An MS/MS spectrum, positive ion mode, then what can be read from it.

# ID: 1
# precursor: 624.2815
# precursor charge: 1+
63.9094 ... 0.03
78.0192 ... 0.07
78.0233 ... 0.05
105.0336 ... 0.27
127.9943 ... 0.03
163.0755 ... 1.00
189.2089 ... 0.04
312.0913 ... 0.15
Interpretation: Ion C34H42NO10+, likely [M+NH4]+ of C34H38O10; structure open. Likely class: Benzene and substituted derivatives. This scan alone may not settle the call. Retention 6.2 min.
Fragment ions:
105.0336: C7H5O+
163.0755: C10H11O2+

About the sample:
Sample origin: Homo sapiens
Mass spectrometer: Q Exactive
Material: skin swab
Data set: Pharm vs Control Skin study
